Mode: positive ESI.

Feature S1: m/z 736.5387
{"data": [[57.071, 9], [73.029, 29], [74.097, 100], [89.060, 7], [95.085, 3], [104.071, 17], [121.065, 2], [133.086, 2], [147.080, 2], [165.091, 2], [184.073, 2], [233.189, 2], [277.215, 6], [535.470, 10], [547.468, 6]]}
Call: Small ions: 104.071 C4H10NO2+, 89.060 C4H9O2+, 74.097 C4H12N+, 73.029 C3H5O2+. tR 1284 s.

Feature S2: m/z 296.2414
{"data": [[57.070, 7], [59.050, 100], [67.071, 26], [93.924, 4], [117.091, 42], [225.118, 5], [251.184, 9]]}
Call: Ion formula probably C14H34NO5+. Confidence 0.71. tR 1285 s.
Candidates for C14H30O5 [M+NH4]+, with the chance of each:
  CCOCC(C)OCC(C)OCC(C)OCC(C)O, p=27%
  2-[2-[2-(2-ethoxypropoxy)propoxy]propoxy]propan-1-ol, CCOC(C)COC(C)COC(C)COC(C)CO, p=8%
  CCOCCCOCCCOCCCOCCCO (in silico), p=3%
  none of these, p=62%
Fragment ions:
  251.184 C12H27O5+ (loss of C2H7N)
  117.091 C6H13O2+
  59.050 C3H7O+
  57.070 C4H9+

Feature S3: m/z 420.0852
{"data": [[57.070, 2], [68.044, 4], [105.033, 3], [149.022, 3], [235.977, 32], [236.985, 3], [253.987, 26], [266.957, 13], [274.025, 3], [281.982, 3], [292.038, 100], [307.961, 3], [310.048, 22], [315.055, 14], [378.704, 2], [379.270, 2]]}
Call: Candidate ion formulas, none certain: C18H18N3O7S+ (78% of fragment height). tR 1285 s.

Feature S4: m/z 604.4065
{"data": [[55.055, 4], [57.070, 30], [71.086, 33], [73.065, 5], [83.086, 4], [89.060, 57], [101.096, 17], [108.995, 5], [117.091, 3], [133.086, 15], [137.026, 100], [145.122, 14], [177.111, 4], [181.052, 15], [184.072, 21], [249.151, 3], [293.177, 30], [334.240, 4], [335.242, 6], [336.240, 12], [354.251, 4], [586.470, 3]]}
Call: Ion formula probably C28H62NO10S+. This spectrum alone may not be enough to confirm it. Confidence 0.61. tR 1286 s.
Candidates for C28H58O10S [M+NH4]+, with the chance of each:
  CCCCCCCCCCCCCCCCOCCOCCOCCOCCOCCOCCOS(=O)(=O)O, p=36%
  none of these, p=64%
Fragment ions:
  335.242 C17H35O6+
  293.177 C14H29O4S+
  184.072 C9H12O4+•
  181.052 C6H13O4S+
  145.122 C8H17O2+
  137.026 C4H9O3S+
  133.086 C6H13O3+
  108.995 C2H5O3S+
  101.096 C6H13O+
  89.060 C4H9O2+
  83.086 C6H11+
  73.065 C4H9O+
  71.086 C5H11+
  57.070 C4H9+

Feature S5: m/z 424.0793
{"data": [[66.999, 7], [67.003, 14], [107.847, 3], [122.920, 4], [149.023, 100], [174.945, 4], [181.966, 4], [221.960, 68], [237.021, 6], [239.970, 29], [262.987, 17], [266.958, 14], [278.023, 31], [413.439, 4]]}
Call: Losses from the precursor: C6H10O4 to 278.023. Small ions: 149.023 C8H5O3+. Possible markers: 149.023 (phthalate). tR 1286 s.

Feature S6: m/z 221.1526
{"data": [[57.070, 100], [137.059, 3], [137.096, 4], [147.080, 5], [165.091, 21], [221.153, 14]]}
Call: Likely 2,6-Di-tert-butyl-1,4-benzoquinone, CC(C)(C)C1=CC(=O)C=C(C(C)(C)C)C1=O (C14H20O2, [M+H]+). Class: Prenol lipids. Confidence 0.80. tR 1287 s.
Candidates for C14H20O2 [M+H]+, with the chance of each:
  2,6-Di-tert-butyl-1,4-benzoquinone, CC(C)(C)C1=CC(=O)C=C(C(C)(C)C)C1=O, p=80%
  CC(C)(C)C1=CC(=O)C(C(C)(C)C)=CC1=O, p=8%
  none of these, p=12%
Fragment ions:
  221.153 C14H21O2+ (precursor)
  165.091 C10H13O2+ (piece *C1=CC(=O)C=C(C(C)(C)C)C1=O)
  147.080 C10H11O+ (loss of C4H10O)
  57.070 C4H9+ (piece *C(C)(C)C)

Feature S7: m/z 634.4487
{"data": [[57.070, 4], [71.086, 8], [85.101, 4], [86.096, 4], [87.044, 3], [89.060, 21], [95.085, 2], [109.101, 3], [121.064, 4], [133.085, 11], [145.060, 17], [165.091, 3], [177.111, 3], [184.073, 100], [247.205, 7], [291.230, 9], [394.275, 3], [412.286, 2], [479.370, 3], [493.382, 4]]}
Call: Small ions: 133.085 C6H13O3+, 89.060 C4H9O2+, 71.086 C5H11+. Possible markers: 89.060 (polyethylene glycol unit). tR 1288 s.

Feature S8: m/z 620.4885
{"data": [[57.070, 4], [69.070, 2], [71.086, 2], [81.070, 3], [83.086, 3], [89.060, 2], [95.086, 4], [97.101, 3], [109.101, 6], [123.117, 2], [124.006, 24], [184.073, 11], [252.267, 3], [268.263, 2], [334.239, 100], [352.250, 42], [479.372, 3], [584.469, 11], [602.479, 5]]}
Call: Ion formula C34H70NO6S+; adduct and structure open. tR 1289 s.

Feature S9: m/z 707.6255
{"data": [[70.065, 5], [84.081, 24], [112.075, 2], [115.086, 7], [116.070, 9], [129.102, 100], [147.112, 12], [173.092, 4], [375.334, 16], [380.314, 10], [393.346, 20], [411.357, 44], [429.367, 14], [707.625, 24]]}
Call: Ion formula probably C43H83N2O5+. Confidence 0.78. tR 1289 s.
Fragment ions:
  707.625 C43H83N2O5+ (precursor)
  411.357 C24H47N2O3+
  393.346 C24H45N2O2+
  173.092 C7H13N2O3+
  147.112 C6H15N2O2+
  129.102 C6H13N2O+
  116.070 C5H10NO2+
  115.086 C5H11N2O+
  84.081 C5H10N+
  70.065 C4H8N+

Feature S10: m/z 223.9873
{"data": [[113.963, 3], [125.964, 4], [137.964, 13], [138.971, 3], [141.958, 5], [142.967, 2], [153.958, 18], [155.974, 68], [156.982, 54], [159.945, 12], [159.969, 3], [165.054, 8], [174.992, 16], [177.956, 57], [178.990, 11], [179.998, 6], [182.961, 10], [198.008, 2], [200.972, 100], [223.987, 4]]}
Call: Reads as inorganic or metal-containing ion. Confidence 0.80. tR 1290 s.

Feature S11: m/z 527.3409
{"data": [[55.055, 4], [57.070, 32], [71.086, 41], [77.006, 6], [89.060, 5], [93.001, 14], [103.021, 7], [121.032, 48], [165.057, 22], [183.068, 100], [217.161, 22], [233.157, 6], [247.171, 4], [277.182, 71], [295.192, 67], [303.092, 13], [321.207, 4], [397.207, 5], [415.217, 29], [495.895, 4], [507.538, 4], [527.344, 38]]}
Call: Ion formula probably C26H55O6S2+. Confidence 0.51. tR 1290 s.
Fragment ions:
  527.344 C26H55O6S2+ (precursor)
  415.217 C18H39O6S2+
  397.207 C18H37O5S2+
  303.092 C10H23O6S2+
  277.182 C14H29O3S+
  233.157 C12H25O2S+
  217.161 C12H25OS+
  183.068 C6H15O4S+
  165.057 C6H13O3S+
  121.032 C4H9O2S+
  103.021 C4H7OS+
  93.001 C2H5O2S+
  77.006 C2H5OS+
  71.086 C5H11+
  57.070 C4H9+

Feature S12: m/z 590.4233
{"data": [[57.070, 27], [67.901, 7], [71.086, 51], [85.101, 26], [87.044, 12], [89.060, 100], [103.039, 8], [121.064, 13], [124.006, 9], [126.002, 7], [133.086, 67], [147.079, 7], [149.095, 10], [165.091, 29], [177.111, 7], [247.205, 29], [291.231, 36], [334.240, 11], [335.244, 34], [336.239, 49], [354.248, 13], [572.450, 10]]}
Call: [M+NH4]+ of C31H56O9; best candidate, uncertain: CCCCCCCCCc1ccc(OCCOCCOCCOCCOCCOCCOCCOCCO)cc1. Confidence 0.65. tR 1290 s.
Candidates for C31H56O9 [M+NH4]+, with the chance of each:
  CCCCCCCCCc1ccc(OCCOCCOCCOCCOCCOCCOCCOCCO)cc1, p=65%
  CCCCCCCCCc1ccccc1OCCOCCOCCOCCOCCOCCOCCOCCO, p=5%
  CCCCCCC(C)(C)c1ccc(OCCOCCOCCOCCOCCOCCOCCOCCO)cc1, p=3%
  CCC(C)CCC(CC)c1ccc(OCCOCCOCCOCCOCCOCCOCCOCCO)cc1, p=3%
  none of these, p=24%
Fragment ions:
  354.248 C16H36NO7+
  291.231 C19H31O2+
  247.205 C17H27O+
  165.091 C10H13O2+
  149.095 C10H13O+
  147.079 C10H11O+
  121.064 C8H9O+
  103.039 C4H7O3+
  87.044 C4H7O2+
  85.101 C6H13+
  71.086 C5H11+
  57.070 C4H9+

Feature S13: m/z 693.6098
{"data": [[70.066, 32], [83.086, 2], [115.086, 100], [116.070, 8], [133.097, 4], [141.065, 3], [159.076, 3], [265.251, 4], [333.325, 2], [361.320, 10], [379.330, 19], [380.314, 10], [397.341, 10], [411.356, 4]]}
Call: Ion C42H81N2O5+, likely [M+H]+ of C42H80N2O5; structure open. Class: Carboxylic acids and derivatives. Confidence 0.98. tR 1291 s.
Candidates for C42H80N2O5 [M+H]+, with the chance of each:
  CCCCCCCCCCCCCCCC(CC(=O)NC(CCCN)C(=O)O)OC(=O)CCCCCCCCCC1CC1CCCCCC, p=24%
  CCCCCCCCCC=CCCCCCCCC(=O)OC(CCCCCCCCC)CCCCCCCC(=O)NC(CCCN)C(=O)O, p=3%
  CCCCCCCCC=CCCCCCCCCC(=O)OC(CCCCCCCCCCCCCCC)CC(=O)NC(CCCN)C(=O)O (in silico), p=3%
  none of these, p=70%
Fragment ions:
  397.341 C23H45N2O3+
  380.314 C23H42NO3+
  379.330 C23H43N2O2+
  361.320 C23H41N2O+
  265.251 C18H33O+
  133.097 C5H13N2O2+
  116.070 C5H10NO2+
  115.086 C5H11N2O+
  70.066 C4H8N+

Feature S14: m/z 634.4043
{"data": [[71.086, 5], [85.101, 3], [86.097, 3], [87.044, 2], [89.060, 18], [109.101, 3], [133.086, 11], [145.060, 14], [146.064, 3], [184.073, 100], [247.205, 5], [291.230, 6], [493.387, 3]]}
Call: Likely the lipid PS O-26:2 (C32H60NO9P, [M+H]+). Confidence 0.78. tR 1291 s.
Fragment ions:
  291.230 C19H31O2+
  247.205 C17H27O+
  184.073 C5H15NO4P+
  71.086 C5H11+

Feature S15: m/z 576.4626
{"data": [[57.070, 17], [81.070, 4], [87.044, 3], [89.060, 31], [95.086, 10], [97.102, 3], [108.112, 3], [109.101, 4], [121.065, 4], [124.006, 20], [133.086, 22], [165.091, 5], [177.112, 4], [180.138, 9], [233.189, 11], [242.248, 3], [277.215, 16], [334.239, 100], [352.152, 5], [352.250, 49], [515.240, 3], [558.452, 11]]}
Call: Ion C32H66NO5S+, likely [M+H]+ of C32H65NO5S; structure open. tR 1292 s.

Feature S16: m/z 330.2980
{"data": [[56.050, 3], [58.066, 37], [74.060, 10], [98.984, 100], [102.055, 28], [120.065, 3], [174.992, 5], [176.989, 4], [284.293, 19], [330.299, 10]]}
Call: Ion C19H40NO3+, likely [M+H]+ of C19H39NO3; structure open. Much of the strong signal is not assigned to this ion. tR 1293 s.

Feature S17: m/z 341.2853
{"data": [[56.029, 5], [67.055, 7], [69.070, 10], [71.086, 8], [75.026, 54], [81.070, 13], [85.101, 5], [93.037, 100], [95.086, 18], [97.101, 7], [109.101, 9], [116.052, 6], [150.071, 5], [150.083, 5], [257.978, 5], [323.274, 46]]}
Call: Small ions: 109.101 C8H13+, 97.101 C7H13+, 85.101 C6H13+, 81.070 C6H9+, 71.086 C5H11+, 69.070 C5H9+, 67.055 C5H7+. tR 1296 s.

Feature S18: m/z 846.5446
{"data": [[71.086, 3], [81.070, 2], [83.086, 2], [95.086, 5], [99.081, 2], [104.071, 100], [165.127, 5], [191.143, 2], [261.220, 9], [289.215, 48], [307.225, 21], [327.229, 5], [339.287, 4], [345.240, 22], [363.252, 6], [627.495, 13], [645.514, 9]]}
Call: Small ions: 165.127 C11H17O+, 104.071 C4H10NO2+. tR 1297 s.

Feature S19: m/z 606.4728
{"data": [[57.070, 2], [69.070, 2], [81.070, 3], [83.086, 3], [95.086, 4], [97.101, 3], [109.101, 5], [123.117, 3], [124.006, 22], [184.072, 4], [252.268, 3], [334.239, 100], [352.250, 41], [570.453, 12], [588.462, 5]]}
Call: Ion C33H68NO6S+, likely [M+H]+ of C33H67NO6S; structure open. tR 1300 s.

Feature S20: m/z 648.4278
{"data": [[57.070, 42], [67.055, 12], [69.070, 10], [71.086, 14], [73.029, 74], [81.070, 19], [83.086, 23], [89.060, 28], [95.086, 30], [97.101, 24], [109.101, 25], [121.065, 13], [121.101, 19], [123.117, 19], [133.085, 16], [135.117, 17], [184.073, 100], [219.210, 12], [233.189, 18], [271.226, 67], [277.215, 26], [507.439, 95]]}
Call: Small ions: 135.117 C10H15+, 133.085 C6H13O3+, 123.117 C9H15+, 121.101 C9H13+, 121.065 C8H9O+, 109.101 C8H13+, 97.101 C7H13+, 95.086 C7H11+, 89.060 C4H9O2+, 83.086 C6H11+, 81.070 C6H9+, 73.029 C3H5O2+, 71.086 C5H11+, 69.070 C5H9+, 67.055 C5H7+. Possible markers: 133.085 (polyethylene glycol unit), 89.060 (polyethylene glycol unit). tR 1300 s.

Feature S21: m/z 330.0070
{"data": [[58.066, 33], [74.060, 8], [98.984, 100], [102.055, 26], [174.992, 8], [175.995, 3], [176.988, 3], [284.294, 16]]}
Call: Small ions: 102.055 C4H8NO2+, 74.060 C3H8NO+. tR 1301 s.

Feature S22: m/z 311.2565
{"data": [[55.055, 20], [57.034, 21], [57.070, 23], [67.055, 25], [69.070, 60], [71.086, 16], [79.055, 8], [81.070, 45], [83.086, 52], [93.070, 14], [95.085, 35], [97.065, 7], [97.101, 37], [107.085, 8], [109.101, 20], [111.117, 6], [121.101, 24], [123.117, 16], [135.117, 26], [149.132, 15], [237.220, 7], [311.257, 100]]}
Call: A weak lead: MG 16:1, C19H36O4, [M+H-H2O]+. Confidence 0.53. tR 1303 s.
Fragment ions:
  311.257 C19H35O3+ (precursor)
  237.220 C16H29O+ (loss of C3H6O2)
  149.132 C11H17+
  135.117 C10H15+
  123.117 C9H15+
  121.101 C9H13+
  111.117 C8H15+
  109.101 C8H13+
  107.085 C8H11+
  97.101 C7H13+
  97.065 C6H9O+
  95.085 C7H11+
  93.070 C7H9+
  83.086 C6H11+
  81.070 C6H9+
  79.055 C6H7+
  71.086 C5H11+
  69.070 C5H9+
  67.055 C5H7+
  57.070 C4H9+
  57.034 C3H5O+
  55.055 C4H7+

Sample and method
Organism or sample type: Cellulophaga lytica
Instrument: Q Exactive Plus
Preparation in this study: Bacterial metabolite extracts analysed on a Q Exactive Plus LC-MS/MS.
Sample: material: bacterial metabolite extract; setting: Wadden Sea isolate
Dataset: microbeMASST submission MPI Bremen
Repository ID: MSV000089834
